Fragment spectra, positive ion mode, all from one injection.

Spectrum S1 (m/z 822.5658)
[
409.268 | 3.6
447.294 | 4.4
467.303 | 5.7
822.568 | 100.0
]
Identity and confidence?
Tentative composition C46H81NO9P+. This ion alone may not settle the call. tR 12.4 min.

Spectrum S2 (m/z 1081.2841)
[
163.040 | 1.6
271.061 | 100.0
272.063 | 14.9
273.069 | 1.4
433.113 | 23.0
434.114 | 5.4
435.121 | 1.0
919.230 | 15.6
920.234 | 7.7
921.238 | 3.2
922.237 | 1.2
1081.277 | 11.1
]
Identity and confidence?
Ion formula C51H53O26+; adduct and structure open. Class: Flavonoids. Confidence 0.99. tR 3.8 min.
Annotated peaks: 271.061 C15H11O5+; 433.113 C21H21O10+; 919.230 C45H43O21+ (C6H10O5 lost); 1081.277 C51H53O26+ (precursor)
Candidates for C51H52O26 [M+H]+, with the chance of each: O=C(C=Cc1ccc(O)c(O)c1)OCC1OC(OC2C(Oc3cc4c(OC5OC(CO)C(O)C(O)C5O)cc(=O)cc-4oc3-c3ccc(O)cc3)OC(COC(=O)C=Cc3ccc(O)c(O)c3)C(O)C2O)C(O)C(O)C1O, p=0.30; something else, p=0.70

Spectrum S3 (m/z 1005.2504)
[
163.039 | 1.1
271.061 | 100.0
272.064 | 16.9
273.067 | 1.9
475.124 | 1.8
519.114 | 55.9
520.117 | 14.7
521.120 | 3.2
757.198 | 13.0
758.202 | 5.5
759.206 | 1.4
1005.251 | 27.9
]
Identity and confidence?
Tentative composition C45H49O26+. Confidence 0.63. tR 3.7 min.
Annotated peaks: 271.061 C15H11O5+; 519.114 C24H23O13+; 757.198 C36H37O18+; 1005.251 C45H49O26+ (precursor)

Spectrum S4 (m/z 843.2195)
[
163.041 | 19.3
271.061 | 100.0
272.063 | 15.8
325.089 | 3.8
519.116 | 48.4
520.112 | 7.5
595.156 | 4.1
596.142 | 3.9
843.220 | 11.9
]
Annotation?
Tentative composition C36H43O23+. Confidence 0.70. tR 4.0 min.
Annotated peaks: 271.061 C15H11O5+; 519.116 C24H23O13+; 843.220 C36H43O23+ (precursor)

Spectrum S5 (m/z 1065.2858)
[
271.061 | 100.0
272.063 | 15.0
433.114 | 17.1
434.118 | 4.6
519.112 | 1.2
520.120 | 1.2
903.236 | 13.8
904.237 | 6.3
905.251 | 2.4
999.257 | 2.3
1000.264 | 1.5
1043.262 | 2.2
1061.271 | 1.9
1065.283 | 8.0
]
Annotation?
Likely formula C51H53O25 ([M]+, ion C51H53O25+). Class: Flavonoids. Confidence 0.87. tR 4.0 min.
Annotated peaks: 271.061 C15H11O5+; 433.114 C21H21O10+; 903.236 C45H43O20+ (C6H10O5 lost); 1065.283 C51H53O25+ (precursor)
Candidates for C51H52O25 [M+H]+, with the chance of each: O=C(C=Cc1ccc(O)c(O)c1)OCC1OC(OC2C(Oc3cc4c(OC5OC(CO)C(O)C(O)C5O)cc(=O)cc-4oc3-c3ccc(O)cc3)OC(COC(=O)C=Cc3ccc(O)cc3)C(O)C2O)C(O)C(O)C1O, p=0.13; something else, p=0.87

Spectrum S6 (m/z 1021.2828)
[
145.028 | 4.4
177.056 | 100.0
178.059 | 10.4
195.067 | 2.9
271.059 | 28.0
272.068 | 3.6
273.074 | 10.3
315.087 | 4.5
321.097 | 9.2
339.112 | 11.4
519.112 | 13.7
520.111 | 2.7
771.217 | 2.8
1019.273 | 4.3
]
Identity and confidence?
Tentative composition C46H53O26+. Confidence 0.90. tR 4.3 min.
Annotated peaks: 145.028 C9H5O2+; 177.056 C10H9O3+; 271.059 C15H11O5+; 315.087 C17H15O6+; 321.097 C16H17O7+; 519.112 C24H23O13+

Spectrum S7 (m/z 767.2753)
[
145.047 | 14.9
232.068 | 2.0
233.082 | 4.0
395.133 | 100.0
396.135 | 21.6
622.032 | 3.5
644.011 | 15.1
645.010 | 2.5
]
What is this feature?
Likely Syringin, COc1cc(C=CCO)cc(OC)c1OC1OC(CO)C(O)C(O)C1O or a close isomer (C17H24O9, [2M+Na]+). Class: Organooxygen compounds. This ion alone may not settle the call. Confidence 0.82. tR 2.6 min.
Annotated peaks: 145.047 C4H10NaO4+; 233.082 C13H13O4+

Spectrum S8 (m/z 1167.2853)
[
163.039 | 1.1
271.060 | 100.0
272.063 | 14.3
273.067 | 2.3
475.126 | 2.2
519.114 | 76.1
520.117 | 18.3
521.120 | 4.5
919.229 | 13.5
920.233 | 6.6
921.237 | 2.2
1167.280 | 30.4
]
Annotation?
Tentative composition C54H55O29+. Confidence 0.63. tR 3.9 min.
Annotated peaks: 271.060 C15H11O5+; 519.114 C24H23O13+; 919.229 C45H43O21+; 1167.280 C54H55O29+ (precursor)
Candidates for C54H54O29 [M+H]+, with the chance of each: O=C(O)CC(=O)OCC1OC(Oc2cc(=O)cc3oc(-c4ccc(O)cc4)c(OC4OC(COC(=O)C=Cc5ccc(O)c(O)c5)C(O)C(O)C4OC4OC(COC(=O)C=Cc5ccc(O)c(O)c5)C(O)C(O)C4O)cc2-3)C(O)C(O)C1O, p=0.10; something else, p=0.90

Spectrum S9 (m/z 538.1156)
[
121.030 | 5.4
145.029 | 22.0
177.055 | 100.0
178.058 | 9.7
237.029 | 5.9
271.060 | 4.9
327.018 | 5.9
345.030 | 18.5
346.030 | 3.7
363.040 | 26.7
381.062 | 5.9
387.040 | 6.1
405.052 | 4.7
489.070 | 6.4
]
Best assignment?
Tentative formulas, best first: C18H24N3O16+ 0.23. tR 3.9 min.

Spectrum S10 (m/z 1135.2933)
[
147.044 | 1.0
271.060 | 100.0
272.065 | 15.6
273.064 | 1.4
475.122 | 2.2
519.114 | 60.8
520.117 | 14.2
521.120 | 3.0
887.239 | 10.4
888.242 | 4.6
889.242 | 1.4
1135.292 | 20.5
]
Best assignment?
[M]+ of C54H55O27; a weak lead is O=C(O)CC(=O)OCC1OC(Oc2cc(O)cc3[o+]c(-c4ccc(O)cc4)c(OC4OC(COC(=O)C=Cc5ccc(O)cc5)C(O)C(O)C4OC4OC(COC(=O)C=Cc5ccc(O)cc5)C(O)C(O)C4O)cc23)C(O)C(O)C1O or something close to it. Class: Flavonoids. Confidence 0.55. tR 4.3 min.
Annotated peaks: 271.060 C15H11O5+; 519.114 C24H23O13+; 887.239 C45H43O19+; 1135.292 C54H55O27+ (precursor)
Candidates for C54H55O27 [M]+, with the chance of each: O=C(O)CC(=O)OCC1OC(Oc2cc(O)cc3[o+]c(-c4ccc(O)cc4)c(OC4OC(COC(=O)C=Cc5ccc(O)cc5)C(O)C(O)C4OC4OC(COC(=O)C=Cc5ccc(O)cc5)C(O)C(O)C4O)cc23)C(O)C(O)C1O, p=0.55; something else, p=0.45

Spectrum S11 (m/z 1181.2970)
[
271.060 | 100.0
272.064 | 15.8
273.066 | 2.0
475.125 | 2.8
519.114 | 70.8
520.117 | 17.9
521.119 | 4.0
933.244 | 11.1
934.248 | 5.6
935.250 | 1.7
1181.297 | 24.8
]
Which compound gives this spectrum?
Likely formula C55H57O29 ([M]+, ion C55H57O29+). Class: Flavonoids. Confidence 0.88. tR 4.2 min.
Annotated peaks: 271.060 C15H11O5+; 519.114 C24H23O13+; 933.244 C46H45O21+; 1181.297 C55H57O29+ (precursor)
Candidates, with the chance of each: COc1cc(C=CC(=O)OCC2OC(Oc3cc4c(OC5OC(COC(=O)CC(=O)O)C(O)C(O)C5O)cc(O)cc4[o+]c3-c3ccc(O)cc3)C(OC3OC(COC(=O)C=Cc4ccc(O)c(O)c4)C(O)C(O)C3O)C(O)C2O)ccc1O as [M]+, p=0.30; COc1cc(C=CC(=O)OC2C(OC3C(Oc4cc5c(OC6OC(COC(=O)CC(=O)O)C(O)C(O)C6O)cc(=O)cc-5oc4-c4ccc(O)cc4)OC(COC(=O)C=Cc4ccc(O)c(O)c4)C(O)C3O)OCC(O)C2O)cc(OC)c1O as [M+H]+, p=0.13; COc1cc(C=CC(=O)OCC2OC(OC3C(Oc4cc5c(OC6OC(COC(=O)CC(=O)O)C(O)C(O)C6O)cc(O)cc5[o+]c4-c4ccc(O)cc4)OC(COC(=O)C=Cc4ccc(O)c(O)c4)C(O)C3O)C(O)C(O)C2O)ccc1O as [M]+ (in silico), p=0.04; something else, p=0.53

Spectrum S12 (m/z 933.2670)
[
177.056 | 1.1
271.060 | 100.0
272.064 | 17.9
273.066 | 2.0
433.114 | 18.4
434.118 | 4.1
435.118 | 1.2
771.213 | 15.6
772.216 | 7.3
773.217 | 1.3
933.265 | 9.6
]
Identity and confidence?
Likely formula C43H49O23 ([M]+, ion C43H49O23+). Class: Flavonoids. Confidence 0.84. tR 3.8 min.
Annotated peaks: 271.060 C15H11O5+; 433.114 C21H21O10+; 771.213 C37H39O18+ (C6H10O5 lost); 933.265 C43H49O23+ (precursor)
Candidates, with the chance of each: COc1cc(C=CC(O)=[O+]CC2OC(OC3=Cc4c(cc(O)cc4OC4OC(CO)C(O)C(O)C4O)OC3=C3C=CC(=O)C=C3)C(OC3OC(CO)C(O)C(O)C3O)C(O)C2O)ccc1O as [M]+, p=0.07; COc1cc(C=CC(=O)OCC2OC(OC3C(Oc4cc5c(OC6OC(CO)C(O)C(O)C6O)cc(=O)cc-5oc4-c4ccc(O)cc4)OC(CO)C(O)C3O)C(O)C(O)C2O)ccc1O as [M+H]+, p=0.04; something else, p=0.89

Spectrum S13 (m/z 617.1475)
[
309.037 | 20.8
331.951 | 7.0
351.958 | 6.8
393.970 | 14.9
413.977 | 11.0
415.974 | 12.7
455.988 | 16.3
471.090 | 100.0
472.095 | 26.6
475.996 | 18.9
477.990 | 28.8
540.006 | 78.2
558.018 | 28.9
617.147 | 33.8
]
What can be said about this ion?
Likely formula C27H30O15 ([M+Na]+, ion C27H30NaO15+). Some main peaks are unassigned, so the spectrum may be mixed. tR 3.7 min.

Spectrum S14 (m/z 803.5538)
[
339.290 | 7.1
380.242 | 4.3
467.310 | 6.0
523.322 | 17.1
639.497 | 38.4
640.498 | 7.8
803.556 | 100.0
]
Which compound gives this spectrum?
Tentatively the lipid PS 36:3 (C42H76NO10P, [M+NH4]+). Confidence 0.56. tR 11.7 min.
Annotated peaks: 339.290 C21H39O3+; 803.556 C42H80N2O10P+ (precursor)

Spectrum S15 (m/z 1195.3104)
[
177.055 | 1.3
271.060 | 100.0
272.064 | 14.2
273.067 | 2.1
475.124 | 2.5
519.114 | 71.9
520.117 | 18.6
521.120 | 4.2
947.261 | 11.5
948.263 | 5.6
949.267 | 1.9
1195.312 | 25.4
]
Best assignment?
Ion formula C56H59O29+; adduct and structure open. Confidence 0.97. tR 4.2 min.
Annotated peaks: 271.060 C15H11O5+; 519.114 C24H23O13+; 947.261 C47H47O21+; 1195.312 C56H59O29+ (precursor)
Candidates for C56H58O29 [M+H]+, with the chance of each: COc1cc(C=CC(=O)OCC2OC(OC3C(Oc4cc5c(OC6OC(COC(=O)CC(=O)O)C(O)C(O)C6O)cc(=O)cc-5oc4-c4ccc(O)cc4)OC(COC(=O)C=Cc4ccc(O)c(OC)c4)C(O)C3O)C(O)C(O)C2O)ccc1O, p=0.28; COc1cc(C=CC(=O)OCC2OC(Oc3cc4c(OC5OC(COC(=O)CC(=O)O)C(O)C(O)C5O)cc(=O)cc-4oc3-c3ccc(O)cc3)C(OC3OCC(O)C(O)C3OC(=O)C=Cc3cc(OC)c(O)c(OC)c3)C(O)C2O)ccc1O, p=0.23; something else, p=0.49

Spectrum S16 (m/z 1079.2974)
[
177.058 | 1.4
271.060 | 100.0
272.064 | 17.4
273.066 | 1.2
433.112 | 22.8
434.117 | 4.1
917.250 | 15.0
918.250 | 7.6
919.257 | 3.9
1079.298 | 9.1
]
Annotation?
[M+H]+ of C52H54O25; a weak lead is COc1cc(C=CC(=O)OCC2OC(OC3C(Oc4cc5c(OC6OC(CO)C(O)C(O)C6O)cc(=O)cc-5oc4-c4ccc(O)cc4)OC(COC(=O)C=Cc4ccc(O)cc4)C(O)C3O)C(O)C(O)C2O)ccc1O or something close to it. Class: Flavonoids. Confidence 0.52. tR 4.1 min.
Annotated peaks: 271.060 C15H11O5+; 433.112 C21H21O10+; 917.250 C46H45O20+ (C6H10O5 lost); 1079.298 C52H55O25+ (precursor)

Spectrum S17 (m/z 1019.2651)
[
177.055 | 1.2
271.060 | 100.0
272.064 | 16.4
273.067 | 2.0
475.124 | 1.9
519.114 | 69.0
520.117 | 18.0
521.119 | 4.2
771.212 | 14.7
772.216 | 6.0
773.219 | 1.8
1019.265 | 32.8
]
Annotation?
Ion formula C46H51O26+; adduct and structure open. Class: Flavonoids. Confidence 0.98. tR 4.0 min.
Annotated peaks: 271.060 C15H11O5+; 519.114 C24H23O13+; 771.212 C37H39O18+; 1019.265 C46H51O26+ (precursor)
Candidates for C46H50O26 [M+H]+, with the chance of each: COc1cc(C=CC(=O)OCC2OC(Oc3cc4c(OC5OC(COC(=O)CC(=O)O)C(O)C(O)C5O)cc(=O)cc-4oc3-c3ccc(O)cc3)C(OC3OC(CO)C(O)C(O)C3O)C(O)C2O)ccc1O, p=0.30; COc1cc(C=CC(=O)OCC2OC(OC3C(Oc4cc5c(OC6OC(COC(=O)CC(=O)O)C(O)C(O)C6O)cc(=O)cc-5oc4-c4ccc(O)cc4)OC(CO)C(O)C3O)C(O)C(O)C2O)ccc1O, p=0.20; something else, p=0.50

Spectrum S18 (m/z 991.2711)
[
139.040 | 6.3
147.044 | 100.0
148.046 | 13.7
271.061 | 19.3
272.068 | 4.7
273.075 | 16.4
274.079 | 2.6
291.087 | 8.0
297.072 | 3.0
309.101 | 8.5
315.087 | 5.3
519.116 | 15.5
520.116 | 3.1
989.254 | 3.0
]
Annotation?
Likely formula C45H50O25 ([M+H]+, ion C45H51O25+). Confidence 0.79. tR 4.2 min.
Annotated peaks: 139.040 C7H7O3+; 147.044 C9H7O2+; 271.061 C15H11O5+; 273.075 C15H13O5+; 291.087 C15H15O6+; 315.087 C17H15O6+

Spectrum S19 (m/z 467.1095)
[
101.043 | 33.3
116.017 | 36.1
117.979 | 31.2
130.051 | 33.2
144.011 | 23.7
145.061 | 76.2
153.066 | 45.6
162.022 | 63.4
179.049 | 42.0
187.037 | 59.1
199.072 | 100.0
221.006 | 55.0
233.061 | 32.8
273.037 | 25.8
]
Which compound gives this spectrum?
Low-mass fragments fit 145.061 C5H9N2O3+, 130.051 C5H8NO3+. Tentative formulas, best first: C24H23N2O4S2+ 0.08. tR 3.9 min.

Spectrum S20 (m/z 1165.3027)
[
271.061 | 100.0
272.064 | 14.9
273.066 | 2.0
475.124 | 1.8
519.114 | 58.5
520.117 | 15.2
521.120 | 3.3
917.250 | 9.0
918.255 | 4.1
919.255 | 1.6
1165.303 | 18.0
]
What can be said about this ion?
Likely formula C55H57O28 ([M]+, ion C55H57O28+). Confidence 0.92. tR 4.3 min.
Annotated peaks: 271.061 C15H11O5+; 519.114 C24H23O13+; 917.250 C46H45O20+; 1165.303 C55H57O28+ (precursor)
Candidates, with the chance of each: COc1cc(C=CC(=O)OCC2OC(Oc3cc4c(OC5OC(COC(=O)CC(=O)O)C(O)C(O)C5O)cc(O)cc4[o+]c3-c3ccc(O)cc3)C(OC3OC(COC(=O)C=Cc4ccc(O)cc4)C(O)C(O)C3O)C(O)C2O)ccc1O as [M]+, p=0.16; COc1cc(C=CC(=O)OCC2OC(Oc3cc4c(OC5OC(COC(=O)CC(=O)O)C(O)C(O)C5O)cc(=O)cc-4oc3-c3ccc(O)cc3)C(OC3OCC(O)C(O)C3OC(=O)C=Cc3ccc(O)c(OC)c3)C(O)C2O)ccc1O as [M+H]+, p=0.06; something else, p=0.78

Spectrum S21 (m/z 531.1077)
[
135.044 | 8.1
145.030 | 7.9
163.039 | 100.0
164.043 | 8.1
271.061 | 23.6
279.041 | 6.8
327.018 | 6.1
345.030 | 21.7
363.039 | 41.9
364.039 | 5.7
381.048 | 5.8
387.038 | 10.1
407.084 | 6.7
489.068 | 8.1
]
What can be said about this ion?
Tentative formulas, best first: C18H24N2NaO15+ 0.28. tR 3.6 min.

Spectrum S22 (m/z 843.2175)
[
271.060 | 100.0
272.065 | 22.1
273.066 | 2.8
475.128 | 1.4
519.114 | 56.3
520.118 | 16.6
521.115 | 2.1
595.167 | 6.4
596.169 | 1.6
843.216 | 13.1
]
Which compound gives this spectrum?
Likely formula C36H42O23 ([M+H]+, ion C36H43O23+). Confidence 0.70. tR 3.2 min.
Annotated peaks: 271.060 C15H11O5+; 519.114 C24H23O13+; 595.167 C27H31O15+; 843.216 C36H43O23+ (precursor)

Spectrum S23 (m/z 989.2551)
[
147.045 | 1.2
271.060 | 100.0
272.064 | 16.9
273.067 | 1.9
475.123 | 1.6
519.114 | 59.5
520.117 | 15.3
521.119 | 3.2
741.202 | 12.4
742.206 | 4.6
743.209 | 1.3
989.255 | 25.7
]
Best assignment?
Ion formula C45H49O25+; adduct and structure open. Class: Flavonoids. Confidence 0.99. tR 4.0 min.
Annotated peaks: 271.060 C15H11O5+; 519.114 C24H23O13+; 741.202 C36H37O17+; 989.255 C45H49O25+ (precursor)
Candidates, with the chance of each: O=C(O)CC(=O)OCC1OC(Oc2cc(=O)cc3oc(-c4ccc(O)cc4)c(OC4OC(COC(=O)C=Cc5ccc(O)cc5)C(O)C(O)C4OC4OC(CO)C(O)C(O)C4O)cc2-3)C(O)C(O)C1O as [M+H]+, p=0.29; COc1cc(C=CC(=O)OCC2OC(Oc3cc4c(OC5OC(COC(=O)CC(=O)O)C(O)C(O)C5O)cc(=O)cc-4oc3-c3ccc(O)cc3)C(OC3OCC(O)C(O)C3O)C(O)C2O)ccc1O as [M+H]+, p=0.05; O=C(O)CC(=O)OCC1OC(Oc2cc(O)cc3[o+]c(-c4ccc(O)cc4)c(OC4OC(CO)C(O)C(O)C4OC4OC(COC(=O)C=Cc5ccc(O)cc5)C(O)C(O)C4O)cc23)C(O)C(O)C1O as [M]+ (in silico), p=0.04; something else, p=0.62

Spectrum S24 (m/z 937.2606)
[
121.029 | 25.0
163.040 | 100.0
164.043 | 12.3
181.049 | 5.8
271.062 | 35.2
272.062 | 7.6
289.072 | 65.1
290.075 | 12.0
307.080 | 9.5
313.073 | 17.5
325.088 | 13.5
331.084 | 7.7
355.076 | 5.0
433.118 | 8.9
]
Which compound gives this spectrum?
[M+H]+ of C42H48O24; a weak lead is O=C(C=Cc1ccc(O)c(O)c1)OCC1OC(OC2C(OC3=Cc4c(cc(O)cc4OC4OC(CO)C(O)C(O)C4O)OC3c3ccc(O)c(O)c3)OC(CO)C(O)C2O)C(O)C(O)C1O or something close to it. Confidence 0.51. tR 3.5 min.
Annotated peaks: 121.029 C7H5O2+; 163.040 C9H7O3+; 181.049 C9H9O4+; 271.062 C15H11O5+; 289.072 C15H13O6+; 313.073 C17H13O6+; 325.088 C22H13O3+; 433.118 C14H25O15+
Candidates for C42H48O24 [M+H]+, with the chance of each: O=C(C=Cc1ccc(O)c(O)c1)OCC1OC(OC2=C(c3ccc(O)c(O)c3)OC3C=C(O)C=C(OC4OC(CO)C(O)C(O)C4O)C3=C2)C(OC2OC(CO)C(O)C(O)C2O)C(O)C1O, p=0.30; O=C(C=Cc1ccc(O)c(OC2OC(CO)C(O)C(O)C2O)c1)OCC1OC(OC2=Cc3c(cc(O)cc3OC3OC(CO)C(O)C(O)C3O)OC2c2ccc(O)c(O)c2)C(O)C(O)C1O, p=0.06; O=C(C=Cc1ccc(O)c(O)c1)OCC1OC(OC2C(OC3=Cc4c(cc(O)cc4OC4OC(CO)C(O)C(O)C4O)OC3c3ccc(O)c(O)c3)OC(CO)C(O)C2O)C(O)C(O)C1O, p=0.05; something else, p=0.59

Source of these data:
Source given for the study: food metagenome
Acquired on: maXis
Sample: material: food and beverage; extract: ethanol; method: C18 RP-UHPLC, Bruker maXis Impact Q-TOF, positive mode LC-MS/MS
Title: Global Foodomics dataset 3500
Keywords: food
